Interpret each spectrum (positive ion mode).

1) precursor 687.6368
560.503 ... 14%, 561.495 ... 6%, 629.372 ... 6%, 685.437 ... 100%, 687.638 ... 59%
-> The ion is C42H84N2NaO3+. This ion alone may not settle the call. tR 682 s.

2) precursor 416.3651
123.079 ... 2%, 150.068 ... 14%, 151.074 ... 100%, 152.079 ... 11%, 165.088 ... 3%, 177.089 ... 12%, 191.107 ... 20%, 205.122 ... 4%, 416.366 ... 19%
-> Formula candidates: C24H51NO2P+ (63% of fragment height). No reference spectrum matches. tR 649 s.

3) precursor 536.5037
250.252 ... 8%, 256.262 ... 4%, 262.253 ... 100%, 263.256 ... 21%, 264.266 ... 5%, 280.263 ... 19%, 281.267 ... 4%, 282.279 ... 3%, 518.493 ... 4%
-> Tentatively the lipid Cer 34:2;O2 (C34H65NO3, [M+H]+). tR 659 s.
Assigned peaks: 280.263 C18H34NO+; 262.253 C18H32N+; 250.252 C17H32N+

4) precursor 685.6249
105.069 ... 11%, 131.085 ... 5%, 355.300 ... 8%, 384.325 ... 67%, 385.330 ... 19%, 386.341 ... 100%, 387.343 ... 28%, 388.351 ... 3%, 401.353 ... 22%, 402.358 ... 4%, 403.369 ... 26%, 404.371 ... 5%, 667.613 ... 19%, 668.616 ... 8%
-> Best ion formula, uncertain: C44H81N2O3+. tR 665 s.
Ranked candidates for C44H80N2O3 [M+H]+: CCCCCCCCCCCCCCCCCC(=O)NCc1cccc(CNC(=O)CCCCCCCCCCC(O)CCCCCC)c1, p=0.26; not listed, p=0.74
Assigned peaks: 667.613 C44H79N2O2+ loss of H2O; 403.369 C26H47N2O+; 401.353 C26H45N2O+; 386.341 C26H44NO+; 384.325 C26H42NO+; 355.300 C25H39O+; 131.085 C10H11+; 105.069 C8H9+

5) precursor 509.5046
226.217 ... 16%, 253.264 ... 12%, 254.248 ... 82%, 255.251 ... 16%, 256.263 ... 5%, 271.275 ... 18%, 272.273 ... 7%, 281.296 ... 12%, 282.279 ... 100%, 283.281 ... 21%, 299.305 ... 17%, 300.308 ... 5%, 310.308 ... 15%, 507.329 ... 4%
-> [M+H]+ of C32H64N2O2; a weak lead is N-[2-(tetradecanoylamino)ethyl]hexadecanamide, CCCCCCCCCCCCCCCC(=O)NCCNC(=O)CCCCCCCCCCCCC or something close to it. Class: Fatty Acyls. tR 669 s.
Ranked candidates for C32H64N2O2 [M+H]+: N-[2-(tetradecanoylamino)ethyl]hexadecanamide, CCCCCCCCCCCCCCCC(=O)NCCNC(=O)CCCCCCCCCCCCC, p=0.50; not listed, p=0.50
Assigned peaks: 310.308 C20H40NO+; 299.305 C18H39N2O+; 282.279 C18H36NO+; 256.263 C16H34NO+; 254.248 C16H32NO+; 253.264 C16H33N2+; 226.217 C14H28NO+

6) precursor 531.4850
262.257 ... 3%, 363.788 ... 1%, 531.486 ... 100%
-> The ion is C32H64N2NaO2+. This ion alone may not settle the call. tR 671 s.

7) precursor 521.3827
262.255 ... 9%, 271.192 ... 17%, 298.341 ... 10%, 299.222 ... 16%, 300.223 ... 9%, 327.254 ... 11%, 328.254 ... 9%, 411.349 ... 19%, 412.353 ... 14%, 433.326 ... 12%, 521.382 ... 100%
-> Best ion formula, uncertain: C29H54NaO6+. This scan alone may not settle the call. tR 648 s.

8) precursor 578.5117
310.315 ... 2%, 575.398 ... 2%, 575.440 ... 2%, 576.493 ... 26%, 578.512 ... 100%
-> The ion is C34H69NNaO4+. This ion alone may not settle the call. tR 658 s.

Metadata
Source given for the study: food metagenome
Acquired on: maXis
Preparation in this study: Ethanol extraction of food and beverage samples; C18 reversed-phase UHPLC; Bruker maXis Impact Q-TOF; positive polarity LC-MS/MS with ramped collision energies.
Material: food and beverage
Extract: ethanol
Method: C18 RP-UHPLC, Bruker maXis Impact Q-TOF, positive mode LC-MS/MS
Study: Global Foodomics dataset 3500
Tags: food
MassIVE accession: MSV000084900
